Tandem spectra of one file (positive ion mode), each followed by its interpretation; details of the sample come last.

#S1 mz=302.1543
70.064: 27.2 C4H8N+, 84.081: 7.0 C5H10N+, 86.096: 7.4 C5H12N+, 104.053: 4.3, 110.072: 4.6 C5H8N3+, 114.056: 14.5 C5H8NO2+, 116.071: 22.1 C5H10NO2+, 120.081: 8.8 C8H10N+, 125.072: 5.2 C6H9N2O+, 129.103: 3.8, 130.066: 17.1 C9H8N+, 132.082: 41.3 C9H10N+, 136.077: 6.2 C8H10NO+, 142.066: 6.3 C10H8N+, 144.082: 9.5 C10H10N+, 159.093: 100.0 C10H11N2+, 160.095: 11.6, 167.062: 5.6 C11H7N2+, 167.083: 7.6 C8H11N2O2+, 170.062: 18.6 C11H8NO+, 171.078: 5.1 C7H11N2O3+, 172.078: 4.0, 211.087: 6.1 C13H11N2O+, 244.167: 3.9, 283.109: 12.5, 285.125: 64.5 C16H17N2O3+, 286.129: 11.9, 302.151: 19.4 C16H20N3O3+ precursor
Call: [M+H]+ of C16H19N3O3; probably trp-pro, NC(Cc1c[nH]c2ccccc12)C(=O)N1CCCC1C(=O)O or a near isomer. Class: Carboxylic acids and derivatives. (p = 0.84). RT = 3.8 min.
Chance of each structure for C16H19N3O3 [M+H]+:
- trp-pro, NC(Cc1c[nH]c2ccccc12)C(=O)N1CCCC1C(=O)O: 0.84
- something else: 0.16

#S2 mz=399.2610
70.064: 31.3 C4H8N+, 72.080: 7.5, 86.096: 4.8 C5H12N+, 110.072: 3.6, 143.119: 7.5 C7H15N2O+, 171.115: 3.1, 215.140: 3.7, 229.156: 100.0, 230.159: 13.3
Call: Tentatively CCC(C)C(NC(=O)C1CCCN1C(=O)C(NC(=O)C(C)N)C(C)C)C(=O)O or a related isomer (C19H34N4O5, [M+H]+). (p = 0.52). RT = 3.9 min.
Chance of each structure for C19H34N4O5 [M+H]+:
- CCC(C)C(NC(=O)C1CCCN1C(=O)C(NC(=O)C(C)N)C(C)C)C(=O)O: 0.36
- CC(C)CC(NC(=O)C1CCCN1C(=O)C(NC(=O)C(C)N)C(C)C)C(=O)O (in silico): 0.03
- something else: 0.61

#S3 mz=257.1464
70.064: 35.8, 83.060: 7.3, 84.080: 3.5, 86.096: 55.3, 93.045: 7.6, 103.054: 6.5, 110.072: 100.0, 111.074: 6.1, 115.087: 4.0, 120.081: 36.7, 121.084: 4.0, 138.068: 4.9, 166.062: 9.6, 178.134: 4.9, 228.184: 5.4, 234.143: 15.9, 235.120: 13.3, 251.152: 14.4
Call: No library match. No confident formula. By mass alone: 86.096 C5H12N+, 70.064 C4H8N+. Commonly read as 86.096 (leucine or isoleucine immonium), 70.064 (proline immonium), though other structures fit. RT = 3.9 min

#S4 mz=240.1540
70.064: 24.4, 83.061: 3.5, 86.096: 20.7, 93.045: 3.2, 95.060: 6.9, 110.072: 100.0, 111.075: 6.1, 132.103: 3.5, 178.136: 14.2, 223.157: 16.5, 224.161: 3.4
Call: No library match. Candidate ion formulas, none certain: C12H22N3S+ (68% of fragment height). If right, neutral C12H21N3S, [M+H]+. Assuming C12H22N3S+: assigned ions: 178.136 C10H16N3+, 110.072 C5H8N3+, 95.060 C5H7N2+, 86.096 C5H12N+, 70.064 C4H8N+. RT = 3.9 min

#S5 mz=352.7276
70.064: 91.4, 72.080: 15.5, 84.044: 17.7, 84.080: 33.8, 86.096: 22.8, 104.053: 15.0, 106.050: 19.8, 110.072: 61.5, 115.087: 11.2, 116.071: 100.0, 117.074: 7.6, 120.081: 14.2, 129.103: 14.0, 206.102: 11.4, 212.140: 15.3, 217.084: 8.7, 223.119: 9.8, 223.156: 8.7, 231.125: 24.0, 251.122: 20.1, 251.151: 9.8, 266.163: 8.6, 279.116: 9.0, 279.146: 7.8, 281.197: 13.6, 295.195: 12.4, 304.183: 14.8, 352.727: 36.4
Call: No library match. No confident formula. By mass alone: 120.081 C8H10N+, 116.071 C5H10NO2+, 115.087 C5H11N2O+, 106.050 C3H8NO3+, 86.096 C5H12N+, 84.080 C5H10N+, 72.080 C4H10N+, 70.064 C4H8N+. Commonly read as 86.096 (leucine or isoleucine immonium), 84.080 (lysine or pipecolate immonium), 70.064 (proline immonium), though other structures fit. RT = 4.0 min

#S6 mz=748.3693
70.064: 14.4 C4H8N+, 116.072: 3.2, 129.103: 6.8 C6H13N2O+, 147.114: 11.5 C6H15N2O2+, 167.083: 3.1, 185.094: 6.9 C8H13N2O3+, 217.135: 28.2 C13H17N2O+, 218.139: 3.9, 226.157: 12.1 C11H20N3O2+, 233.097: 18.9, 244.167: 100.0 C11H22N3O3+, 245.130: 12.3 C14H17N2O2+, 245.171: 11.2, 261.092: 28.8, 262.095: 3.6, 340.134: 3.3, 358.145: 5.6, 391.236: 6.9, 488.288: 7.8, 748.370: 81.0 C35H54N7O9S+ precursor
Call: [M+H]+ of C35H53N7O9S; probably CSCCC(NC(=O)C(N)CCC(=O)O)C(=O)N1CCCC1C(=O)NC(Cc1ccccc1)C(=O)N1CCCC1C(=O)NC(CCCCN)C(=O)O or a near isomer. (p = 0.77). RT = 4.3 min.
Chance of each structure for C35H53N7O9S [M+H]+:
- CSCCC(NC(=O)C(N)CCC(=O)O)C(=O)N1CCCC1C(=O)NC(Cc1ccccc1)C(=O)N1CCCC1C(=O)NC(CCCCN)C(=O)O: 0.77
- something else: 0.23

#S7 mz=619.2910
70.064: 10.5 C4H8N+, 104.053: 3.8, 126.056: 5.0 C6H8NO2+, 130.051: 3.3, 147.078: 12.2 C5H11N2O3+, 195.115: 3.9, 206.101: 4.3 C12H16NS+, 227.104: 3.6, 244.131: 70.0 C10H18N3O4+, 245.134: 8.6, 251.123: 15.7, 341.183: 100.0, 342.187: 15.7, 619.291: 22.5 C29H43N6O7S+ precursor
Call: Best ion formula, uncertain: C29H43N6O7S+. This scan alone may not settle the call. (p = 0.69). RT = 4.4 min.
Chance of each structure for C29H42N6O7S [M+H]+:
- CSCCC(N)C(=O)NC(Cc1ccccc1)C(=O)N1CCCC1C(=O)N1CCCC1C(=O)NC(CCC(N)=O)C(=O)O (in silico): 0.14
- something else: 0.86

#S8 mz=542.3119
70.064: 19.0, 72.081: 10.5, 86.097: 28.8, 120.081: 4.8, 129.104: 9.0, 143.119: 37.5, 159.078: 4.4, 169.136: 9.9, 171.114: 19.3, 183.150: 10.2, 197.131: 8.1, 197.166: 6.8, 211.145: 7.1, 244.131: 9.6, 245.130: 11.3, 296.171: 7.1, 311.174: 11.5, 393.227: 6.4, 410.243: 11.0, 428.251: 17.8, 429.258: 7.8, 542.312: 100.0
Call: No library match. No confident formula. By mass alone: 169.136 C9H17N2O+, 86.097 C5H12N+, 72.081 C4H10N+, 70.064 C4H8N+. Commonly read as 86.097 (leucine or isoleucine immonium), 70.064 (proline immonium), though other structures fit. RT = 4.6 min

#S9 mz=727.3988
70.065: 11.3 C4H8N+, 86.096: 4.7 C5H12N+, 127.088: 3.7, 155.083: 24.3 C7H11N2O2+, 186.126: 16.6 C8H16N3O2+, 197.131: 3.6, 214.120: 3.6, 215.141: 5.7 C10H19N2O3+, 231.172: 5.2 C11H23N2O3+, 243.136: 4.1, 256.131: 10.3, 284.126: 100.0, 285.129: 13.6, 300.157: 6.7, 369.215: 18.2, 370.217: 3.3, 397.210: 21.2, 398.211: 4.6, 514.288: 31.4, 515.291: 7.4, 727.398: 70.4 C32H55N8O11+ precursor
Call: Best ion formula, uncertain: C32H55N8O11+. (p = 0.88). RT = 4.7 min

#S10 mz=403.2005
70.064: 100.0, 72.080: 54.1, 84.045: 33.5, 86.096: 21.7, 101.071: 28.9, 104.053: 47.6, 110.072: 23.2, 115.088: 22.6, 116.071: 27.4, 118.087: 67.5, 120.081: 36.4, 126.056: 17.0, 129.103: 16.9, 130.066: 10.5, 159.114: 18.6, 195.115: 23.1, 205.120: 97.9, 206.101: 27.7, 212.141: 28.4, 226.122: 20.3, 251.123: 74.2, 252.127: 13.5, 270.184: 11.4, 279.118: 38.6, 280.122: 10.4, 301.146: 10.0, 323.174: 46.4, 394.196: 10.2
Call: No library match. No confident formula. By mass alone: 130.066 C9H8N+, 120.081 C8H10N+, 118.087 C5H12NO2+, 116.071 C5H10NO2+, 115.088 C5H11N2O+, 101.071 C4H9N2O+, 86.096 C5H12N+, 72.080 C4H10N+, 70.064 C4H8N+. Commonly read as 120.081 (phenylalanine immonium), 86.096 (leucine or isoleucine immonium), 70.064 (proline immonium), though other structures fit. RT = 4.8 min

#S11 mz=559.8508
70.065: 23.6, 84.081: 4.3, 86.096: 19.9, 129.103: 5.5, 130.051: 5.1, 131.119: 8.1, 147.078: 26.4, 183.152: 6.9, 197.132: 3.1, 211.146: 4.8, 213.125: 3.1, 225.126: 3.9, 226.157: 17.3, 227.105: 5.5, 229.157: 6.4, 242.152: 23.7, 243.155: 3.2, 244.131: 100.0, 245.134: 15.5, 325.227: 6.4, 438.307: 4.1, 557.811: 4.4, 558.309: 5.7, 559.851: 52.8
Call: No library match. No confident formula. By mass alone: 86.096 C5H12N+, 70.065 C4H8N+. Commonly read as 86.096 (leucine or isoleucine immonium), 70.065 (proline immonium), though other structures fit. RT = 4.8 min

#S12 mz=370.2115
70.064: 75.2 C4H8N+, 71.068: 5.2, 72.081: 4.6 C4H10N+, 83.061: 4.6 C4H7N2+, 86.097: 24.4 C5H12N+, 110.072: 100.0 C5H8N3+, 111.075: 4.6, 116.071: 56.3 C5H10NO2+, 120.081: 8.4 C8H10N+, 129.104: 7.2 C6H13N2O+, 136.077: 38.8 C8H10NO+, 138.067: 4.3 C6H8N3O+, 152.083: 9.5 C7H10N3O+, 157.134: 4.5 C8H17N2O+, 178.135: 13.9 C10H16N3+, 183.151: 5.6, 223.157: 26.3, 224.160: 4.7, 235.146: 19.9 C13H19N2O2+, 236.105: 6.0 C11H14N3O3+, 240.154: 6.2, 251.152: 24.0 C12H19N4O2+, 263.141: 8.9 C14H19N2O3+, 269.164: 7.0 C12H21N4O3+, 277.191: 5.0, 279.136: 33.8 C14H19N2O4+, 280.142: 4.5, 293.164: 4.4 C14H21N4O3+
Call: Best ion formula, uncertain: C16H28N5O5+. The call may need more than this one scan. (p = 0.68). RT = 5.1 min

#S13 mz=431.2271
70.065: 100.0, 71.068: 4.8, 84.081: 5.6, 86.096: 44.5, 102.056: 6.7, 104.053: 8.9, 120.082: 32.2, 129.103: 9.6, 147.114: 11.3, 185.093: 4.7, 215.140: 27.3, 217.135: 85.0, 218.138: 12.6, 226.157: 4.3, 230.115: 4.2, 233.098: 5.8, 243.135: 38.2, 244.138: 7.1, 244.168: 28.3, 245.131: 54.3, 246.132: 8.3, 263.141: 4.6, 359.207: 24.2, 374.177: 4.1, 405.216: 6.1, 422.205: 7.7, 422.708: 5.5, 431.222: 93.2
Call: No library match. No confident formula. By mass alone: 120.082 C8H10N+, 102.056 C4H8NO2+, 86.096 C5H12N+, 84.081 C5H10N+, 70.065 C4H8N+. Commonly read as 120.082 (phenylalanine immonium), 86.096 (leucine or isoleucine immonium), 70.065 (proline immonium), though other structures fit. RT = 5.2 min

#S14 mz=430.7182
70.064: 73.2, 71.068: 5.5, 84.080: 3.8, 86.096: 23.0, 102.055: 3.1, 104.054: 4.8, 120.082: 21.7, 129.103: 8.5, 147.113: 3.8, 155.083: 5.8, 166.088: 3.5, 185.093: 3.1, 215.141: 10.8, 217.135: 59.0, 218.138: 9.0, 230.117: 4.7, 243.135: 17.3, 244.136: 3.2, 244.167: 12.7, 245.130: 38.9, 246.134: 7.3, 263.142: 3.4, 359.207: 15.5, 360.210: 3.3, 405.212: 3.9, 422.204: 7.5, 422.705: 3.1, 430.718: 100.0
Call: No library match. No confident formula. By mass alone: 120.082 C8H10N+, 86.096 C5H12N+, 84.080 C5H10N+, 70.064 C4H8N+. Commonly read as 120.082 (phenylalanine immonium), 86.096 (leucine or isoleucine immonium), 70.064 (proline immonium), though other structures fit. RT = 5.2 min

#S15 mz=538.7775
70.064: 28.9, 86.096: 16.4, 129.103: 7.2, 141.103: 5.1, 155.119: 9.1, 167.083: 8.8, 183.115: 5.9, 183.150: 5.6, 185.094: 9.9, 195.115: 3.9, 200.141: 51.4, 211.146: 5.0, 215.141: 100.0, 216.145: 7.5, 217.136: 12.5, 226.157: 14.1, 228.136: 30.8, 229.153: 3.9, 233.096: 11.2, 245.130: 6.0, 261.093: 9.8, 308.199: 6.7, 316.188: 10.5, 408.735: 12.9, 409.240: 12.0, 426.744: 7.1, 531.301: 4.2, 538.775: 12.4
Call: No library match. No confident formula. By mass alone: 86.096 C5H12N+, 70.064 C4H8N+. Commonly read as 86.096 (leucine or isoleucine immonium), 70.064 (proline immonium), though other structures fit. RT = 5.3 min

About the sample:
Species: Burkholderia
Acquired on: impact
Sample metadata: strain: Burkholderia cenocepacia J2315; time: 24 h; medium: LB; extract: solid-phase extraction
Project: Burkholderia trimethoprim LB
